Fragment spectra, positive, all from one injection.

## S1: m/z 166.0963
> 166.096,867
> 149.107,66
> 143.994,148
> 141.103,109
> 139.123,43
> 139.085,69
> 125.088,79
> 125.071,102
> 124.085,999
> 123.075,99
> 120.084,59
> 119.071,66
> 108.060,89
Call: C8H12N3O+; most likely C8H11N3O as [M+H]+. No structure assigned. This scan alone may not settle the call. (p = 0.86). Eluted at 5.9 min.
Candidates for C8H11N3O [M+H]+, with the chance of each: N-(4,6-dimethylpyrimidin-2-yl)acetamide, CC(=O)Nc1nc(C)cc(C)n1 (30%); none of these (70%)
Peaks: 124.085: C6H10N3+ (loss of C2H2O); 125.071: C6H9N2O+ (loss of C2H3N); 139.085: C7H11N2O+ (loss of HCN); 166.096: precursor

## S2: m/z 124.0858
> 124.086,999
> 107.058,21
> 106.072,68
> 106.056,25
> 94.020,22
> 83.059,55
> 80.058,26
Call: Composition C6H10N3+; not identified further. This scan alone may not settle the call. Eluted at 5.6 min.

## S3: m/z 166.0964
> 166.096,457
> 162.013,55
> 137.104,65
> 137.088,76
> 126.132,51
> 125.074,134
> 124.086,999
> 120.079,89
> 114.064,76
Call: C8H12N3O+; most likely C8H11N3O as [M+H]+. No structure assigned. Likely class: Organonitrogen compounds. This scan alone may not settle the call. (p = 0.85). Eluted at 5.9 min.
Peaks: 124.086: C6H10N3+ (loss of C2H2O); 166.096: precursor

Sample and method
Organism listed for the study: Escherichia coli
MS platform: maXis 4G
Run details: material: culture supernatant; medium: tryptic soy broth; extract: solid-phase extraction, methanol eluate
Study: AMG Bloom Attack
Tags: bacteria, cultures, bloom
